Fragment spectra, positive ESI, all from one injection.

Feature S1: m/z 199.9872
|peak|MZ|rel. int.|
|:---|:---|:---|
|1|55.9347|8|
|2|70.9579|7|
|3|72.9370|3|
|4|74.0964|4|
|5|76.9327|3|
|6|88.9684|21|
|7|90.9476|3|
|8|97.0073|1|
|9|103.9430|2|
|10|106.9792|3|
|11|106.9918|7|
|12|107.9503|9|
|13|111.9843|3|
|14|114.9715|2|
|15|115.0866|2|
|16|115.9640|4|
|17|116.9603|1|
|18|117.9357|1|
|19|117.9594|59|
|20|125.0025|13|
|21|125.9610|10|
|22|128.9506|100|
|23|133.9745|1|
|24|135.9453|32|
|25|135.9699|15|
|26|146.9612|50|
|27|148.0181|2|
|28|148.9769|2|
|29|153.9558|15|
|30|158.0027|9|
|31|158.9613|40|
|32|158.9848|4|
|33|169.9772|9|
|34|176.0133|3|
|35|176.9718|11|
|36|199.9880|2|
Likely inorganic or metal-containing ion. (p = 0.80). RT = 12.3 min

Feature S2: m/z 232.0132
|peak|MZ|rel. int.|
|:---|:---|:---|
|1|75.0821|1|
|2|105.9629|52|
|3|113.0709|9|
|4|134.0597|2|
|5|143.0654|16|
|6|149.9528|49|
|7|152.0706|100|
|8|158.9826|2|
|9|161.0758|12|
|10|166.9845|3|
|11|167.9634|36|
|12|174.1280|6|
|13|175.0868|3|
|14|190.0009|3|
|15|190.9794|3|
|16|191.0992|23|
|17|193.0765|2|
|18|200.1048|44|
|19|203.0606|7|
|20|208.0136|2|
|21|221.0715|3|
No annotation. RT = 12.3 min

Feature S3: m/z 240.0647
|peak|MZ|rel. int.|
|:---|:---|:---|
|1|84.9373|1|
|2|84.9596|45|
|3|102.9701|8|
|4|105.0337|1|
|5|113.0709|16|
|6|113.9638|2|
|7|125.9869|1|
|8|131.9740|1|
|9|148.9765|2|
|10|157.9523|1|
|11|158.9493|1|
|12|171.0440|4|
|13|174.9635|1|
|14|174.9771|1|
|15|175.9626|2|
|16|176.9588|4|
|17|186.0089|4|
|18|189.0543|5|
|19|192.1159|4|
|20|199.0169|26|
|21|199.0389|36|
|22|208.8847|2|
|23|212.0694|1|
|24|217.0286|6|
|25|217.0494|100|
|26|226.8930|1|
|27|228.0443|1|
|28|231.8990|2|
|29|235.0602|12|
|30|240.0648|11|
Probably not a sample metabolite as such: calcium adduct ion, CaC8H14N3O3+. (p = 0.84). RT = 12.3 min

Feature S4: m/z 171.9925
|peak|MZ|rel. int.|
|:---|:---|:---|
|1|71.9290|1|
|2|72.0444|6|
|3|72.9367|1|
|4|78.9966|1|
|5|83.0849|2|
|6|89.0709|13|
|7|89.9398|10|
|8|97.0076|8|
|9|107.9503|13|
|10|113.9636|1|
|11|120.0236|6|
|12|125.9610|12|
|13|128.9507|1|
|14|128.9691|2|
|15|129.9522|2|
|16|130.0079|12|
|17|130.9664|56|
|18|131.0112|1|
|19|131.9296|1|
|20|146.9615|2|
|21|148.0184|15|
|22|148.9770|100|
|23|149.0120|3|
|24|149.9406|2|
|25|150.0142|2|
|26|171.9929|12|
Likely inorganic or metal-containing ion. (p = 0.80). RT = 12.4 min

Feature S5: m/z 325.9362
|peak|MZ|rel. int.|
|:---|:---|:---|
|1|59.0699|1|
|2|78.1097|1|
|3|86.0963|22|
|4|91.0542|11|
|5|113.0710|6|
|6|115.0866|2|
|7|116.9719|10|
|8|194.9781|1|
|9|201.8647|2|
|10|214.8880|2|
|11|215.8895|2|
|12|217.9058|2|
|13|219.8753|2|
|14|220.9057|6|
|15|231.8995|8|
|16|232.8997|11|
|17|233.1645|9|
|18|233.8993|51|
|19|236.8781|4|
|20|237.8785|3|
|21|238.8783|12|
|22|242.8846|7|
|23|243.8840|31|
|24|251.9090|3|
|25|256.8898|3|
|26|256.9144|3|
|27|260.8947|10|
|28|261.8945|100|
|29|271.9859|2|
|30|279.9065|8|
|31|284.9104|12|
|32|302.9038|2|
Likely inorganic or metal-containing ion. (p = 0.80). RT = 12.4 min

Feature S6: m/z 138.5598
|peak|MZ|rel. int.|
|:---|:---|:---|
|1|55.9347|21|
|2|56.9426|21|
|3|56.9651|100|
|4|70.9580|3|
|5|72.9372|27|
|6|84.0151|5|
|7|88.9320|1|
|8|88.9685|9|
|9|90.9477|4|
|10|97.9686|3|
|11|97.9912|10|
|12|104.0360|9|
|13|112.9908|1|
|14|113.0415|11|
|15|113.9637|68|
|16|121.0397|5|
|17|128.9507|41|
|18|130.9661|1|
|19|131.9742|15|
Likely inorganic or metal-containing ion. (p = 0.80). RT = 12.4 min

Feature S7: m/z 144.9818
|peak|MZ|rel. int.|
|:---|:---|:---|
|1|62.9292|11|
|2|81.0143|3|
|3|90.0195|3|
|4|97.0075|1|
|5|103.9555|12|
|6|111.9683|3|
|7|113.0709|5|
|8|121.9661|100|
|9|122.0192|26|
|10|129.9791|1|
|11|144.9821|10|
Likely inorganic or metal-containing ion. (p = 0.80). RT = 12.4 min

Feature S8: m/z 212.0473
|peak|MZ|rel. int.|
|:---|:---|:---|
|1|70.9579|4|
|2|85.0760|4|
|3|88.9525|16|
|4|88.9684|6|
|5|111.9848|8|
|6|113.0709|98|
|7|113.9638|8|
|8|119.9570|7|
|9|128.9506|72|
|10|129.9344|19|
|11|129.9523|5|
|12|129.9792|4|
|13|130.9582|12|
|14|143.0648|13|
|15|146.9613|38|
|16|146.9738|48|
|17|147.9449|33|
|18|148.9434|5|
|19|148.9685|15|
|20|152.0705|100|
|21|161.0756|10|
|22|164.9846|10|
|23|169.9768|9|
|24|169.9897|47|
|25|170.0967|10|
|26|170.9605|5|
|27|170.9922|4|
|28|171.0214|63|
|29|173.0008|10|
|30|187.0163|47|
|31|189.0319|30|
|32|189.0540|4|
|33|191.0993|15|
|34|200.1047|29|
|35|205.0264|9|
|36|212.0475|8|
Probably not a sample metabolite as such: iron adduct ion, FeC7H14N3O+. (p = 0.94). RT = 12.4 min

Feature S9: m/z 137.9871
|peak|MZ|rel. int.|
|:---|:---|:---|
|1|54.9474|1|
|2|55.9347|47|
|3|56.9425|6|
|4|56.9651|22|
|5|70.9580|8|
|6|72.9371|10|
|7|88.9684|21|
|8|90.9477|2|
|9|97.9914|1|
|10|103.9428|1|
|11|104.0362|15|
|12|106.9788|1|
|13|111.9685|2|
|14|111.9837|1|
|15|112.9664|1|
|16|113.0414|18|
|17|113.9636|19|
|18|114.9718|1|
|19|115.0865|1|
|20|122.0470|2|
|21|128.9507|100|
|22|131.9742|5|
Likely inorganic or metal-containing ion. (p = 0.80). RT = 12.4 min

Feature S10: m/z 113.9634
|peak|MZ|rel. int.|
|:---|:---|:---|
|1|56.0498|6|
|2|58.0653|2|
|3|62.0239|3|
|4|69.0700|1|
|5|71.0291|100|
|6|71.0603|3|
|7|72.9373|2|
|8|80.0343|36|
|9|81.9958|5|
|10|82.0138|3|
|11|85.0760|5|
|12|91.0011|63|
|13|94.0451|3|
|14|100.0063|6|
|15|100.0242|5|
Unknown. RT = 12.4 min

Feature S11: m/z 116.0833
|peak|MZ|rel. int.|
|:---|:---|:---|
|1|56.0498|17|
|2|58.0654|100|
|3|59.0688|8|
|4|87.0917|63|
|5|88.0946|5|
Low-mass fragments fit 58.0654 C3H8N+, 56.0498 C3H6N+. RT = 12.4 min

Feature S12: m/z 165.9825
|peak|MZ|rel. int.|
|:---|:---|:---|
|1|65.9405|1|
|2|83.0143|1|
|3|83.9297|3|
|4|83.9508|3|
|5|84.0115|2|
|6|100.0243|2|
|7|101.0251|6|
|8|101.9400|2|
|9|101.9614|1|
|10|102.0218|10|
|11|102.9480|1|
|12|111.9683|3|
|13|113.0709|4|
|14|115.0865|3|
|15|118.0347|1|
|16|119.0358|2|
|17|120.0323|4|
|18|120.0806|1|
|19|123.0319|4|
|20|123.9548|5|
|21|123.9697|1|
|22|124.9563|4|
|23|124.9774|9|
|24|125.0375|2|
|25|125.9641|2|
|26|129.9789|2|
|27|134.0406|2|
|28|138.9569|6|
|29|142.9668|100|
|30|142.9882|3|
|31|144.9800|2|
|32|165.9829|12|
Probably not a sample metabolite as such: iron adduct ion, FeC5H6N2O+. A better scan would help confirm this. (p = 0.83). RT = 12.4 min

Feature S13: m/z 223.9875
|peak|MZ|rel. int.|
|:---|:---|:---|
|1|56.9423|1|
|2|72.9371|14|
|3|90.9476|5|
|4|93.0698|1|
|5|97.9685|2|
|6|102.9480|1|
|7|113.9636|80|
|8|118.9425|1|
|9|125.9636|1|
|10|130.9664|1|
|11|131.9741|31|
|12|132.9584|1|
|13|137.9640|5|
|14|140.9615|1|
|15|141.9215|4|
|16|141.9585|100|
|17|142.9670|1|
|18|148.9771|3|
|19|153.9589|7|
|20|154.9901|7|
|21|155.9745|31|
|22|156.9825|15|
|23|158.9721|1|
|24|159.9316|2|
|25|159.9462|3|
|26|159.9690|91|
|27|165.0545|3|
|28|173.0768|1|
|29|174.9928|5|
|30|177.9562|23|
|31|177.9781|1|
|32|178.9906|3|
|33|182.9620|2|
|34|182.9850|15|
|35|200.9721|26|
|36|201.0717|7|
Likely inorganic or metal-containing ion. (p = 0.80). RT = 12.4 min

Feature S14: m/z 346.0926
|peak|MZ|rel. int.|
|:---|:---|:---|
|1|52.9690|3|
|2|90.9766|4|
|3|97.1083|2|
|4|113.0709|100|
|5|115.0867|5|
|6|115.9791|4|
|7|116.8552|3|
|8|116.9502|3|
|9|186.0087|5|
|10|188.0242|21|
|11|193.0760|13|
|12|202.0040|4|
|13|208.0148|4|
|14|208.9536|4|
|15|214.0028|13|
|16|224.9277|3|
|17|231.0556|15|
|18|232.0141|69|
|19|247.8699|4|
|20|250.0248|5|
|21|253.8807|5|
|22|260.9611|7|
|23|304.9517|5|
Low-mass fragments fit 113.0709 C5H9N2O+. Formula candidates: C18H12N5O3+ 0.12. RT = 12.5 min

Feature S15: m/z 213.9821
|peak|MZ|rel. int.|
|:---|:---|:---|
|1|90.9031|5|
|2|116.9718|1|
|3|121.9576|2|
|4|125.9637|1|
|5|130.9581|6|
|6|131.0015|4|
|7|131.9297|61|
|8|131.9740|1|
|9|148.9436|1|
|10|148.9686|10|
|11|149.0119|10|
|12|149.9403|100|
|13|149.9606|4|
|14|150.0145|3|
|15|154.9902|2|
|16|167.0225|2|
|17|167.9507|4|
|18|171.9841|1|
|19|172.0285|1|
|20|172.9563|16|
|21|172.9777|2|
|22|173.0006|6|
Likely inorganic or metal-containing ion. (p = 0.80). RT = 12.5 min

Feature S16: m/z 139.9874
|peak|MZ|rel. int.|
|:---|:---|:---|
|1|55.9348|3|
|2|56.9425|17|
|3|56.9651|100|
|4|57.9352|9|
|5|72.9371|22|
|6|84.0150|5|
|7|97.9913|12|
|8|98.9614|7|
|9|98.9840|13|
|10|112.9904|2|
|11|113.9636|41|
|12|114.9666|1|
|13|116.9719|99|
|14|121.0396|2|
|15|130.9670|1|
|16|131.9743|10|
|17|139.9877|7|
Likely inorganic or metal-containing ion. (p = 0.80). RT = 12.5 min

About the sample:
Species: Equus asinus
Mass spectrometer: Q Exactive
Study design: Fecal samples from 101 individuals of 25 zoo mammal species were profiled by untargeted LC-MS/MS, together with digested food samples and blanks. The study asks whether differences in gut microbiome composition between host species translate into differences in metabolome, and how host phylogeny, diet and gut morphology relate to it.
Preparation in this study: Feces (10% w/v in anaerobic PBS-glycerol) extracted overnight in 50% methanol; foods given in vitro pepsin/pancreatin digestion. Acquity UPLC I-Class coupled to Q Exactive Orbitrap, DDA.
Extract: 50% methanol
Material: feces
Method: LC-MS/MS, Q Exactive, DDA
Data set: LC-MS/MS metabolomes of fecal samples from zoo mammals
Keywords: Feces
